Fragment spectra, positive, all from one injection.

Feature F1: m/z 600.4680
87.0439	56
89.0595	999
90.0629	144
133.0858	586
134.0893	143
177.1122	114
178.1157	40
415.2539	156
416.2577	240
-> [M+NH4]+ of C30H62O10; probably Polidocanol, CCCCCCCCCCCCOCCOCCOCCOCCOCCOCCOCCOCCOCCO or a near isomer. Confidence 0.84. Retention 672 s.
Annotated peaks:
  m/z 415.2539 C18H39O10+
  m/z 177.1122 C8H17O4+
  m/z 89.0595 C4H9O2+
  m/z 87.0439 C4H7O2+
Chance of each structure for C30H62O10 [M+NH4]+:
  84% Polidocanol, CCCCCCCCCCCCOCCOCCOCCOCCOCCOCCOCCOCCOCCO
  16% other

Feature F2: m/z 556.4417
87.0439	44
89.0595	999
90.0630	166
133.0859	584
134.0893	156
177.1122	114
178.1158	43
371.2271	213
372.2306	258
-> [M+NH4]+ of C28H58O9; probably Octaethylene glycol monododecyl ether, CCCCCCCCCCCCOCCOCCOCCOCCOCCOCCOCCOCCO or a near isomer. Confidence 0.73. Retention 672 s.
Annotated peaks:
  m/z 371.2271 C16H35O9+
  m/z 177.1122 C8H17O4+
  m/z 89.0595 C4H9O2+
  m/z 87.0439 C4H7O2+
Chance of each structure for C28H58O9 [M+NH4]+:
  73% Octaethylene glycol monododecyl ether, CCCCCCCCCCCCOCCOCCOCCOCCOCCOCCOCCOCCO
  27% other

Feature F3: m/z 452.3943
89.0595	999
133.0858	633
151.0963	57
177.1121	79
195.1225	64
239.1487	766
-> [M+NH4]+ of C24H50O6; probably CCCCCCCCCCCCCCOCCOCCOCCOCCOCCO or a near isomer. Likely class: Organooxygen compounds. Confidence 0.75. Retention 683 s.
Annotated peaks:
  m/z 239.1487 C10H23O6+
  m/z 195.1225 C8H19O5+
  m/z 151.0963 C6H15O4+
Chance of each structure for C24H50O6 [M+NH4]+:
  75% CCCCCCCCCCCCCCOCCOCCOCCOCCOCCO
  25% other

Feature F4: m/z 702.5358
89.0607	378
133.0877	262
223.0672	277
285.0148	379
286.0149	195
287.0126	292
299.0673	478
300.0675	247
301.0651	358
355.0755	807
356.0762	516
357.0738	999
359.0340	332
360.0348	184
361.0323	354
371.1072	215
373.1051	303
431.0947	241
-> Tentative composition C35H76NO12+. The call may need more than this one scan. Retention 695 s.

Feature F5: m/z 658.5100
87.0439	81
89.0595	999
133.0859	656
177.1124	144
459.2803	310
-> Likely formula C33H68O11 ([M+NH4]+, ion C33H72NO11+). Confidence 0.78. Retention 688 s.
Annotated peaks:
  m/z 459.2803 C20H43O11+
  m/z 177.1124 C8H17O4+
  m/z 89.0595 C4H9O2+
  m/z 87.0439 C4H7O2+
Chance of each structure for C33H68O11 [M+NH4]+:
  23% C13-Alcohol-10-ethoxylate, CCCCCCCCCCCCCOCCOCCOCCOCCOCCOCCOCCOCCOCCOCCO
  20% CCCCCCCCCCCC(C)OCCOCCOCCOCCOCCOCCOCCOCCOCCOCCO
  5% CC(C)CCCCCCCCCCOCCOCCOCCOCCOCCOCCOCCOCCOCCOCCO
  52% other

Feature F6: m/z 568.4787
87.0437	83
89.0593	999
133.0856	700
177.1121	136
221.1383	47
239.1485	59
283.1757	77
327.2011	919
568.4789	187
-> Likely formula C30H62O8 ([M+NH4]+, ion C30H66NO8+). Confidence 0.88. Retention 682 s.
Annotated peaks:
  m/z 568.4789 C30H66NO8+ precursor
  m/z 327.2011 C14H31O8+
  m/z 239.1485 C10H23O6+
  m/z 87.0437 C4H7O2+
Chance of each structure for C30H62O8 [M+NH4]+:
  43% CCCCCCCCCCCCCCCCOCCOCCOCCOCCOCCOCCOCCO
  4% CCCCCCCCC(CCCCCC)COCCOCCOCCOCCOCCOCCOCCO
  53% other

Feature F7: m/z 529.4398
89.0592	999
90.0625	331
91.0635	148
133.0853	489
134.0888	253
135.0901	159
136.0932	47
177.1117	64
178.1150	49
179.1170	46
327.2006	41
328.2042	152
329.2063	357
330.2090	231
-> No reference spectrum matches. No confident formula. Fragments with one fitting formula: 89.0592 C4H9O2+. Commonly read as 89.0592 (polyethylene glycol unit), though other structures fit. Retention 666 s.

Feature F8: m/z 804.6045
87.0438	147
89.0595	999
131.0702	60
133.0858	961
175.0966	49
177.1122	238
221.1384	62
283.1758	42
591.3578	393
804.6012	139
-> Tentative composition C40H86NO14+. Confidence 0.50. Retention 677 s.
Annotated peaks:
  m/z 804.6012 C40H86NO14+ precursor
  m/z 591.3578 C26H55O14+
  m/z 221.1384 C10H21O5+
  m/z 177.1122 C8H17O4+
  m/z 175.0966 C8H15O4+
  m/z 131.0702 C6H11O3+
  m/z 89.0595 C4H9O2+
  m/z 87.0438 C4H7O2+
Chance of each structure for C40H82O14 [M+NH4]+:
  42% CCCCCCCCCCCCCCOCCOCCOCCOCCOCCOCCOCCOCCOCCOCCOCCOCCOCCO
  58% other

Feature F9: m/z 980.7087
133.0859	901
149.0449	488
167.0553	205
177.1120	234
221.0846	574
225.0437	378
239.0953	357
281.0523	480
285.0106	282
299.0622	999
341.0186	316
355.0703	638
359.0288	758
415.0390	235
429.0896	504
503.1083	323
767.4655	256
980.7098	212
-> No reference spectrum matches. No confident formula. Retention 674 s.

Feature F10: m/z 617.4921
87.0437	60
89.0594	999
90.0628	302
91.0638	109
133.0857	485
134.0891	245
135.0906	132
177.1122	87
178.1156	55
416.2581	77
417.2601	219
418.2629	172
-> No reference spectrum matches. No confident formula. Fragments with one fitting formula: 89.0594 C4H9O2+, 87.0437 C4H7O2+. Commonly read as 89.0594 (polyethylene glycol unit), though other structures fit. Retention 664 s.

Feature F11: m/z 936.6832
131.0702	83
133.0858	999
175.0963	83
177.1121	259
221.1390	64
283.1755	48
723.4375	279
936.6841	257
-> Tentative composition C46H98NO17+. Confidence 0.58. Retention 675 s.
Annotated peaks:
  m/z 936.6841 C46H98NO17+ precursor
  m/z 723.4375 C32H67O17+
  m/z 177.1121 C8H17O4+
  m/z 175.0963 C8H15O4+
  m/z 131.0702 C6H11O3+
Chance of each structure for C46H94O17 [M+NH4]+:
  45% CCCCCCCCCCCCCCOCCOCCOCCOCCOCCOCCOCCOCCOCCOCCOCCOCCOCCOCCOCCOCCO
  55% other

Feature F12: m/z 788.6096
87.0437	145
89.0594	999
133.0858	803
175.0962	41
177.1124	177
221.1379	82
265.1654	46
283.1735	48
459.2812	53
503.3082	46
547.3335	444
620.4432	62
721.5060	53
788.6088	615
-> Tentatively CCCCCCCCCCCCCCCCOCCOCCOCCOCCOCCOCCOCCOCCOCCOCCOCCOCCO or a related isomer (C40H82O13, [M+NH4]+). Confidence 0.51. Retention 678 s.
Annotated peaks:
  m/z 788.6088 C40H86NO13+ precursor
  m/z 221.1379 C10H21O5+
  m/z 177.1124 C8H17O4+
  m/z 175.0962 C8H15O4+
  m/z 89.0594 C4H9O2+
  m/z 87.0437 C4H7O2+
Chance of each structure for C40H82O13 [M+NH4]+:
  40% CCCCCCCCCCCCCCCCOCCOCCOCCOCCOCCOCCOCCOCCOCCOCCOCCOCCO
  5% CCCCCCCCC(CCCCCC)COCCOCCOCCOCCOCCOCCOCCOCCOCCOCCOCCOCCO
  3% CCCCCCCCCCCCC(CC)COCCOCCOCCOCCOCCOCCOCCOCCOCCOCCOCCOCCO
  52% other

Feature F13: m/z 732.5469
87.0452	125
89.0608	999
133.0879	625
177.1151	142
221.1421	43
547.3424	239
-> Composition C36H78NO13+; not identified further. This scan alone may not settle the call. Retention 671 s.

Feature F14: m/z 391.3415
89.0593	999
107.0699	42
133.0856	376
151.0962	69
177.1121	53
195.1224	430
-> [M+H]+ of C22H46O5; probably 2-[2-[2-(2-tetradecoxyethoxy)ethoxy]ethoxy]ethanol, CCCCCCCCCCCCCCOCCOCCOCCOCCO or a near isomer. Confidence 0.72. Retention 684 s.
Annotated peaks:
  m/z 195.1224 C8H19O5+
  m/z 151.0962 C6H15O4+
  m/z 107.0699 C4H11O3+
Chance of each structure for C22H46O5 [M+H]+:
  72% 2-[2-[2-(2-tetradecoxyethoxy)ethoxy]ethoxy]ethanol, CCCCCCCCCCCCCCOCCOCCOCCOCCO
  28% other

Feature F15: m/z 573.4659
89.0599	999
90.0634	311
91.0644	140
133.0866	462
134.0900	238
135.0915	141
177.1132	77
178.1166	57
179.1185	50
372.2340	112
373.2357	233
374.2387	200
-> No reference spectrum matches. No confident formula. Fragments with one fitting formula: 135.0915 C8H11N2+, 89.0599 C4H9O2+. Commonly read as 89.0599 (polyethylene glycol unit), though other structures fit. Retention 665 s.

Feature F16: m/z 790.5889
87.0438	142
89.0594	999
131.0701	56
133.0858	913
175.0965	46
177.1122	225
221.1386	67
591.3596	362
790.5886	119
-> Likely formula C39H80O14 ([M+NH4]+, ion C39H84NO14+). Likely class: Organooxygen compounds. Confidence 0.77. Retention 672 s.
Annotated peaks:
  m/z 790.5886 C39H84NO14+ precursor
  m/z 221.1386 C10H21O5+
  m/z 177.1122 C8H17O4+
  m/z 175.0965 C8H15O4+
  m/z 131.0701 C6H11O3+
  m/z 89.0594 C4H9O2+
  m/z 87.0438 C4H7O2+
Chance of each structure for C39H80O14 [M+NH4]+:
  30% CCCCCCCCCCCCCOCCOCCOCCOCCOCCOCCOCCOCCOCCOCCOCCOCCOCCO
  4% CCCCCCCCCCCC(C)OCCOCCOCCOCCOCCOCCOCCOCCOCCOCCOCCOCCOCCO (in silico)
  4% CC(C)CCCCCCCCCCOCCOCCOCCOCCOCCOCCOCCOCCOCCOCCOCCOCCOCCO
  62% other

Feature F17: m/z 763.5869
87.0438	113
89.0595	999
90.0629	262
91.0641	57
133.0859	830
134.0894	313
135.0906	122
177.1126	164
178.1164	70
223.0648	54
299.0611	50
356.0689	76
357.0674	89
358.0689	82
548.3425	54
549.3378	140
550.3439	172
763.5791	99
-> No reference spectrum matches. No confident formula. Fragments with one fitting formula: 89.0595 C4H9O2+, 87.0438 C4H7O2+. Commonly read as 89.0595 (polyethylene glycol unit), though other structures fit. Retention 678 s.

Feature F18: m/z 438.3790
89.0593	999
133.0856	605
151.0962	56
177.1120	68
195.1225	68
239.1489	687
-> Likely formula C23H48O6 ([M+NH4]+, ion C23H52NO6+). Likely class: Organooxygen compounds. Confidence 0.89. Retention 693 s.
Annotated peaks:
  m/z 239.1489 C10H23O6+
  m/z 195.1225 C8H19O5+
  m/z 151.0962 C6H15O4+
Chance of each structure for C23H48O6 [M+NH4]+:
  20% 2-[2-[2-[2-(2-tridecoxyethoxy)ethoxy]ethoxy]ethoxy]ethanol, CCCCCCCCCCCCCOCCOCCOCCOCCOCCO
  11% CCCCCCCCCCCC(C)OCCOCCOCCOCCOCCO (in silico)
  69% other

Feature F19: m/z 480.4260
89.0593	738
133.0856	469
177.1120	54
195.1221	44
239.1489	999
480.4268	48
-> Tentatively 2-[2-[2-[2-(2-hexadecoxyethoxy)ethoxy]ethoxy]ethoxy]ethanol, CCCCCCCCCCCCCCCCOCCOCCOCCOCCOCCO or a related isomer (C26H54O6, [M+NH4]+). Confidence 0.55. Retention 682 s.
Annotated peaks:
  m/z 480.4268 C26H58NO6+ precursor
  m/z 239.1489 C10H23O6+
  m/z 195.1221 C8H19O5+
Chance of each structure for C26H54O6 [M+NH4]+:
  55% 2-[2-[2-[2-(2-hexadecoxyethoxy)ethoxy]ethoxy]ethoxy]ethanol, CCCCCCCCCCCCCCCCOCCOCCOCCOCCOCCO
  4% CCCCCCCCCCCCCCC(C)OCCOCCOCCOCCOCCO (in silico)
  41% other

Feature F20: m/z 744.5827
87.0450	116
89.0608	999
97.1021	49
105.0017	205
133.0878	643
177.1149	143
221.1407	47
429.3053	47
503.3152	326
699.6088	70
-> Tentative composition C38H82NO12+. Retention 679 s.

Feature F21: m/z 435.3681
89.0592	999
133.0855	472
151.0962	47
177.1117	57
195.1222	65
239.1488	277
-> Tentatively CCCCCCCCCCCCCCOCCOCCOCCOCCOCCO or a related isomer (C24H50O6, [M+H]+). Likely class: Organooxygen compounds. Confidence 0.53. Retention 684 s.
Annotated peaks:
  m/z 239.1488 C10H23O6+
  m/z 195.1222 C8H19O5+
  m/z 151.0962 C6H15O4+
Chance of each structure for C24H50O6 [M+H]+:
  53% CCCCCCCCCCCCCCOCCOCCOCCOCCOCCO
  3% CCCCCCCCCCCCC(C)OCCOCCOCCOCCOCCO (in silico)
  44% other

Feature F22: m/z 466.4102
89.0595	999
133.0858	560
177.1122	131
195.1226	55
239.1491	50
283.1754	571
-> Likely formula C25H52O6 ([M+NH4]+, ion C25H56NO6+). Confidence 0.82. Retention 670 s.
Annotated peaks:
  m/z 239.1491 C10H23O6+
  m/z 195.1226 C8H19O5+
Chance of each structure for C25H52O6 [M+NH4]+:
  29% CCCCCCCCCCCCCCCOCCOCCOCCOCCOCCO
  6% CCCCCCCCCCCCCC(C)OCCOCCOCCOCCOCCO (in silico)
  65% other

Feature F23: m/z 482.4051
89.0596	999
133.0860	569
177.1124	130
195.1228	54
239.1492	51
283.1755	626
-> Likely formula C25H52O7 ([M+NH4]+, ion C25H56NO7+). Confidence 0.89. Retention 695 s.
Annotated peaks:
  m/z 239.1492 C10H23O6+
  m/z 195.1228 C8H19O5+
Chance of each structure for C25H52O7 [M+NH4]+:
  27% CCCCCCCCCCCCCOCCOCCOCCOCCOCCOCCO
  8% CCCCCCCCCCCC(C)OCCOCCOCCOCCOCCOCCO (in silico)
  65% other

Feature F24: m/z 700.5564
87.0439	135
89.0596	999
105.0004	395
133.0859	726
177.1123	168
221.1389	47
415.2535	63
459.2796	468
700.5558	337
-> Tentative composition C36H78NO11+. Confidence 0.60. Retention 679 s.
Annotated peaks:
  m/z 700.5558 C36H78NO11+ precursor
  m/z 459.2796 C20H43O11+
  m/z 415.2535 C18H39O10+
  m/z 177.1123 C8H17O4+
  m/z 89.0596 C4H9O2+
  m/z 87.0439 C4H7O2+
Chance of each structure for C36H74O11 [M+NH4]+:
  52% CCCCCCCCCCCCCCCCOCCOCCOCCOCCOCCOCCOCCOCCOCCOCCO
  48% other

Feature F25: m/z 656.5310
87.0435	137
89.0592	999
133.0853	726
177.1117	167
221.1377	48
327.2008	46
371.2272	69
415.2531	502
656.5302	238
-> Likely formula C34H70O10 ([M+NH4]+, ion C34H74NO10+). Confidence 0.81. Retention 680 s.
Annotated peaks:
  m/z 656.5302 C34H74NO10+ precursor
  m/z 415.2531 C18H39O10+
  m/z 371.2272 C16H35O9+
  m/z 327.2008 C14H31O8+
  m/z 87.0435 C4H7O2+
Chance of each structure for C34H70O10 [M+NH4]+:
  36% CCCCCCCCCCCCCCCCOCCOCCOCCOCCOCCOCCOCCOCCOCCO
  64% other

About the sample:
Acquired on: Orbitrap ID-X
Run type: standard
Method: Orbitrap ID-X LC-MS/MS
Dataset: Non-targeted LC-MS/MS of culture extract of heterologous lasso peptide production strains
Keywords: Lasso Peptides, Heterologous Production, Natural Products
